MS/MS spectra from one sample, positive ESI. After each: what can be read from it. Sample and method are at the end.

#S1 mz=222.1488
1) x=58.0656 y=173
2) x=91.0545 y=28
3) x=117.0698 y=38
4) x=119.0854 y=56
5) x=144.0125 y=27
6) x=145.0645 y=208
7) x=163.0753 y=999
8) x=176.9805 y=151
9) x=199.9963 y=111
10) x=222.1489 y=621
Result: Tentative composition C13H20NO2+. Confidence 0.77. tR 10.0 min.
Peak formulas, by exact mass: m/z 222.1489 C13H20NO2+ (precursor) | m/z 163.0753 C10H11O2+ | m/z 145.0645 C10H9O+ | m/z 119.0854 C9H11+ | m/z 58.0656 C3H8N+

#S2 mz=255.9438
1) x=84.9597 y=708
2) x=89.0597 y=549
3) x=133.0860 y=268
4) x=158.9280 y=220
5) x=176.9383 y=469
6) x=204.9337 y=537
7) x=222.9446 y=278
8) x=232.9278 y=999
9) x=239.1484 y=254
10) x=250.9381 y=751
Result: Likely inorganic or metal-containing ion. Confidence 0.80. tR 10.0 min.

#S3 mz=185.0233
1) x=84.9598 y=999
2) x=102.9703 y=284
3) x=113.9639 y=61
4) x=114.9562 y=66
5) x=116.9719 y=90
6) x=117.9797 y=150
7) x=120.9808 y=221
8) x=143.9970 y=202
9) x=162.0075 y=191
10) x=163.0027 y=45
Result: Likely calcium adduct ion: CaC5H9N2O3+. Confidence 0.93. tR 10.0 min.

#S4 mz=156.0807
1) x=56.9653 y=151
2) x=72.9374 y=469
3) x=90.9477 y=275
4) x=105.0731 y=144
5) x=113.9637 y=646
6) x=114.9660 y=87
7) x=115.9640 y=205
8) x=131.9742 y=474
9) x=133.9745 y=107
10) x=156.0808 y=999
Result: Likely inorganic or metal-containing ion. A better scan would help confirm this. Confidence 0.78. tR 10.1 min.

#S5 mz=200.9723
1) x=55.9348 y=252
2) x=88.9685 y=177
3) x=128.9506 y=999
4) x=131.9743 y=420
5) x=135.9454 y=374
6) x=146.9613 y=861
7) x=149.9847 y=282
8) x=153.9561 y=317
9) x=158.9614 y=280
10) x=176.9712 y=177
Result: Likely iron adduct ion: FeC5H7NO4+. Confidence 0.97. tR 10.1 min.

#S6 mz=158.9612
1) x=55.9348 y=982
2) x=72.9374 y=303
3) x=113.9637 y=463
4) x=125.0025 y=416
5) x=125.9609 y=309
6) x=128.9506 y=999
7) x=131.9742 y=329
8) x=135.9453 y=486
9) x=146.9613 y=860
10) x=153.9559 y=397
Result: Likely inorganic or metal-containing ion. Confidence 0.80. tR 10.1 min.

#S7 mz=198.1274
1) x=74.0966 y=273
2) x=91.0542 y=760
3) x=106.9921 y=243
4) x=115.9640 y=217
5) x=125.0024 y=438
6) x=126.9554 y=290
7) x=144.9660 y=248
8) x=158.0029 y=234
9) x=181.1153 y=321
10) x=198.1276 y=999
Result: The ion is C14H16N+. tR 10.1 min.

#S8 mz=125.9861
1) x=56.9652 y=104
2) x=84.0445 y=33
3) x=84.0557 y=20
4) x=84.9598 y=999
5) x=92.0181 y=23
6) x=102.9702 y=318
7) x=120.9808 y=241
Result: Likely calcium adduct ion: CaC3H4NO2+. Confidence 0.65. tR 10.1 min.

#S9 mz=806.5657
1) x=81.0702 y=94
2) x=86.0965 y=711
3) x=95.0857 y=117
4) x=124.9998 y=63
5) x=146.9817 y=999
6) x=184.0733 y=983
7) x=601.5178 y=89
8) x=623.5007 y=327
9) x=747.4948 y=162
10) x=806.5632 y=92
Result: Tentative composition C44H82NNaO8P+. Confidence 0.88. tR 10.2 min.
Peak formulas, by exact mass: m/z 806.5632 C44H82NNaO8P+ (precursor) | m/z 747.4948 C41H73NaO8P+ | m/z 146.9817 C2H5NaO4P+ | m/z 95.0857 C7H11+ | m/z 86.0965 C5H12N+ | m/z 81.0702 C6H9+

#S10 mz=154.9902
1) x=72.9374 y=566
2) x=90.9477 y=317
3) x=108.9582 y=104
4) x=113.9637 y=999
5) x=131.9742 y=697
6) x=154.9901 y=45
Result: Likely inorganic or metal-containing ion. Confidence 0.80. tR 10.2 min.

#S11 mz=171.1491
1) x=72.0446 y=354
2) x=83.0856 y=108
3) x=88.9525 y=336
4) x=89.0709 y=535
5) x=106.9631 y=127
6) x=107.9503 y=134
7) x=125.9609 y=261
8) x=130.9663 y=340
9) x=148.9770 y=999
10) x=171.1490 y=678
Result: Tentative composition C9H19N2O+. Some main peaks are unassigned, so the spectrum may be mixed. tR 10.2 min.

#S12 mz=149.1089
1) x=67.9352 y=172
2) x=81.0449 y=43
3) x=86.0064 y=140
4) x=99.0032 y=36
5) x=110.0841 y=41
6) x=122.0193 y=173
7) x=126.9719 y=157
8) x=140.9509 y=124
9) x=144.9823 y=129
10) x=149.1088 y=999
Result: No formula scored well. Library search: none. tR 10.2 min.

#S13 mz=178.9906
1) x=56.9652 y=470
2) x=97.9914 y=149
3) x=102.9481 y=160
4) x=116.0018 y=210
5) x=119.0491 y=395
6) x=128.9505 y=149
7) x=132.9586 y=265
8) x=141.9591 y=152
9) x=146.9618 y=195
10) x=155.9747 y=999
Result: Likely inorganic or metal-containing ion. Confidence 0.80. tR 10.2 min.

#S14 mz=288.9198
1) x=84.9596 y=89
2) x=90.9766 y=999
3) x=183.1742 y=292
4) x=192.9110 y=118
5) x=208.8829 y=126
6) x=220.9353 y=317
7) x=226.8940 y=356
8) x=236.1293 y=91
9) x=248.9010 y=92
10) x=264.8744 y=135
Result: Likely inorganic or metal-containing ion. Confidence 0.80. tR 10.2 min.

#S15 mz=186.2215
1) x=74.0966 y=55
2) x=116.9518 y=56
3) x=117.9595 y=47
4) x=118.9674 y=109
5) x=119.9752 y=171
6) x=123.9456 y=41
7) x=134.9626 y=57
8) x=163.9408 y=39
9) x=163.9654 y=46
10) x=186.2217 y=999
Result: Tentative composition C12H28N+. This spectrum alone may not be enough to confirm it. tR 10.2 min.

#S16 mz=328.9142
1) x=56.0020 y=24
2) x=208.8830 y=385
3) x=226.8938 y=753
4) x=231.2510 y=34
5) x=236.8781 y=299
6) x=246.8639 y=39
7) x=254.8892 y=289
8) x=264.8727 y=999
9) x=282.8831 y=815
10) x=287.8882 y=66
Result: Likely inorganic or metal-containing ion. Confidence 0.80. tR 10.2 min.

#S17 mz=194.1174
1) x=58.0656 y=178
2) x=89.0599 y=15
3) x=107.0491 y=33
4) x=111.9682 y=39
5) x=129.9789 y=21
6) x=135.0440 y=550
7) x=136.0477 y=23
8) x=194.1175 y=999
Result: [M]+ of C11H16NO2; a weak lead is (4-carboxyphenyl)methyl-trimethylazanium, C[N+](C)(C)Cc1ccc(C(=O)O)cc1 or something close to it. Confidence 0.52. tR 10.2 min.
Ranked candidates for C11H16NO2 [M]+: (4-carboxyphenyl)methyl-trimethylazanium, C[N+](C)(C)Cc1ccc(C(=O)O)cc1: 44% | (3-carboxyphenyl)methyl-trimethylazanium, C[N+](C)(C)Cc1cccc(C(=O)O)c1: 6% | something else: 50%
Peak formulas, by exact mass: m/z 194.1175 C11H16NO2+ (precursor) | m/z 135.0440 C8H7O2+ | m/z 107.0491 C7H7O+ | m/z 58.0656 C3H8N+

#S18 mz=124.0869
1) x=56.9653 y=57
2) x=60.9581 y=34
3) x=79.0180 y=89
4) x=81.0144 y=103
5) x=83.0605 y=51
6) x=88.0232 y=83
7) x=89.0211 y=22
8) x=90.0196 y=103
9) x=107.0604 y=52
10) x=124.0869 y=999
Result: The ion is C6H10N3+. tR 10.3 min.

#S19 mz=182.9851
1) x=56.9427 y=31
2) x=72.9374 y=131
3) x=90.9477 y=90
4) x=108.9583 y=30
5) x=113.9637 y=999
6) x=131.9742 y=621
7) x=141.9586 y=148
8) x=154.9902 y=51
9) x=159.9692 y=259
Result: Likely inorganic or metal-containing ion. Confidence 0.80. tR 10.3 min.

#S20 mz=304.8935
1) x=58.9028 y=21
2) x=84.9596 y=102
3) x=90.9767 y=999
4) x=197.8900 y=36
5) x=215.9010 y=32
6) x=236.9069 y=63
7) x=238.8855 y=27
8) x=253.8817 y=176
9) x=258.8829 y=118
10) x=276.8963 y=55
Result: Likely inorganic or metal-containing ion. Confidence 0.80. tR 10.3 min.

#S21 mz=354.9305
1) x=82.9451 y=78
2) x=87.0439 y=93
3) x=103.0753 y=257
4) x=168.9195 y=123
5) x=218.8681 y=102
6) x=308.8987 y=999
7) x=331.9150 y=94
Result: Likely inorganic or metal-containing ion. Confidence 0.80. tR 10.4 min.

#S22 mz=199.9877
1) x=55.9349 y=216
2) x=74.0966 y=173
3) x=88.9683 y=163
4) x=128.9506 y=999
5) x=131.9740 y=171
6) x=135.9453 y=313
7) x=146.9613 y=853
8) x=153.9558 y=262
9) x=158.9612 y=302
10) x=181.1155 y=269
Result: Likely inorganic or metal-containing ion. Confidence 0.80. tR 10.4 min.

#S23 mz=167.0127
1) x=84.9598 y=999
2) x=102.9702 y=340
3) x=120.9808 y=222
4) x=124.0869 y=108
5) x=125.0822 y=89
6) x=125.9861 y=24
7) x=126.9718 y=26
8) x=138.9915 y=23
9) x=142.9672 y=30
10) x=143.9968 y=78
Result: Likely inorganic or metal-containing ion. Confidence 0.80. tR 10.4 min.

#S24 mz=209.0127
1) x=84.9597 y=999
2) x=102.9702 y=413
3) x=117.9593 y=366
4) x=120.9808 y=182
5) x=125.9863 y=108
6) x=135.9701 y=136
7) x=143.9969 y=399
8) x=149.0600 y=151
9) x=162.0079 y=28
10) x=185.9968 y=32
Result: Likely inorganic or metal-containing ion. Confidence 0.80. tR 10.4 min.

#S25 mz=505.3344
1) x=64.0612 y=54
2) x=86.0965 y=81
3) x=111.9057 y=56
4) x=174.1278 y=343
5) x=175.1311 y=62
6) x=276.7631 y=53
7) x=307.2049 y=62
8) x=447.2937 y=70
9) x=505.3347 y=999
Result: No formula scored well. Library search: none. tR 10.4 min.

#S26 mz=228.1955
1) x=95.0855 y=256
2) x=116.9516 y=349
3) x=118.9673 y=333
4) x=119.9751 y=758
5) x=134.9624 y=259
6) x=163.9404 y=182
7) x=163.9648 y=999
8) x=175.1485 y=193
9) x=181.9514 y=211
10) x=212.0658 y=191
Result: Tentative composition C13H26NO2+. Some main peaks are unassigned, so the spectrum may be mixed. tR 10.4 min.

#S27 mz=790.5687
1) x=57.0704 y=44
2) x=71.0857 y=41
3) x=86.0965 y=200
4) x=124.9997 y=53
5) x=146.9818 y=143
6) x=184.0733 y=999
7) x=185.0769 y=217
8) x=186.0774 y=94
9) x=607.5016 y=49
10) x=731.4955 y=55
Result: Tentative composition C44H82NNaO7P+. Class: Glycerophospholipids. Confidence 0.56. tR 10.5 min.
Peak formulas, by exact mass: m/z 731.4955 C41H73NaO7P+ | m/z 146.9818 C2H5NaO4P+ | m/z 86.0965 C5H12N+ | m/z 71.0857 C5H11+ | m/z 57.0704 C4H9+

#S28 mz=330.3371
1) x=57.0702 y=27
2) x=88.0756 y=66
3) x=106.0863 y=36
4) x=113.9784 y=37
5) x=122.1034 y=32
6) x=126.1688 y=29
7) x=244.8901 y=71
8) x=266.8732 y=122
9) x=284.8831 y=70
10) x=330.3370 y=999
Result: Tentative composition C20H44NO2+. This spectrum alone may not be enough to confirm it. tR 10.5 min.

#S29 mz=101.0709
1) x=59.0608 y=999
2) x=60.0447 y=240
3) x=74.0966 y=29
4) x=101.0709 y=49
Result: C4H9N2O+; most likely C4H8N2O as [M+H]+. No structure assigned. Confidence 0.82. tR 10.5 min.
Ranked candidates for C4H8N2O [M+H]+: N-(1-aminoethylidene)acetamide, CC(=O)N=C(C)N: 12% | N-(methyliminomethyl)acetamide, CN=CNC(C)=O: 5% | something else: 83%
Peak formulas, by exact mass: m/z 101.0709 C4H9N2O+ (precursor) | m/z 60.0447 C2H6NO+ | m/z 59.0608 C2H7N2+

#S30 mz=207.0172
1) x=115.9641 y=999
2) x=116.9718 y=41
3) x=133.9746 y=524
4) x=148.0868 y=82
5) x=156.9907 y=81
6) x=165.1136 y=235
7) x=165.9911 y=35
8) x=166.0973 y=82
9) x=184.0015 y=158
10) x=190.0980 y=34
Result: Likely inorganic or metal-containing ion. A better scan would help confirm this. Confidence 0.78. tR 10.5 min.

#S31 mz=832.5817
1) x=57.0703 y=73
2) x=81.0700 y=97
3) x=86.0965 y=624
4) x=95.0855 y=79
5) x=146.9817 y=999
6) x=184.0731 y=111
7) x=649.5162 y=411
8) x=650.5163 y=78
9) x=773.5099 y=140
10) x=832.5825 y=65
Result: C46H84NNaO8P+; most likely C46H84NO8P as [M+Na]+. No structure assigned. Confidence 0.85. tR 10.5 min.
Peak formulas, by exact mass: m/z 832.5825 C46H84NNaO8P+ (precursor) | m/z 773.5099 C43H75NaO8P+ | m/z 146.9817 C2H5NaO4P+ | m/z 95.0855 C7H11+ | m/z 86.0965 C5H12N+ | m/z 81.0700 C6H9+ | m/z 57.0703 C4H9+

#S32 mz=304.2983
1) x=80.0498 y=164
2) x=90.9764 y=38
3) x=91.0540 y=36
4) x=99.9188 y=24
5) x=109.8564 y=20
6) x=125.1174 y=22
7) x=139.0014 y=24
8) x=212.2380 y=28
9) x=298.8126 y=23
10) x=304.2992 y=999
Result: Likely Cetylpyridinium, CCCCCCCCCCCCCCCC[n+]1ccccc1 or a close isomer (C21H38N, [M]+). A better scan would help confirm this. Confidence 0.85. tR 10.6 min.
Ranked candidates for C21H38N [M]+: Cetylpyridinium, CCCCCCCCCCCCCCCC[n+]1ccccc1: 85% | something else: 15%
Peak formulas, by exact mass: m/z 304.2992 C21H38N+ (precursor) | m/z 212.2380 C14H30N+ | m/z 91.0540 C7H7+ | m/z 80.0498 C5H6N+

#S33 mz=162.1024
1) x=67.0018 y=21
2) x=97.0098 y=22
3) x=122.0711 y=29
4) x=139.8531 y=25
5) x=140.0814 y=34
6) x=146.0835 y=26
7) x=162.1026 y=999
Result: The ion is C9H12N3+. A better scan would help confirm this. tR 10.6 min.

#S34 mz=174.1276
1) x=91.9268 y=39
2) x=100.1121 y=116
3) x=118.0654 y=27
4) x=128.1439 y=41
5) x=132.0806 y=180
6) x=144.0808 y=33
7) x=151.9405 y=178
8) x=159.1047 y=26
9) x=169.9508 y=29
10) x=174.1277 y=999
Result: C12H16N+; most likely C12H15N as [M+H]+. No structure assigned. tR 10.6 min.

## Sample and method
Instrument: Q Exactive
Run details: run type: blank; method: Luna 1.6 um C18 Polar
Title: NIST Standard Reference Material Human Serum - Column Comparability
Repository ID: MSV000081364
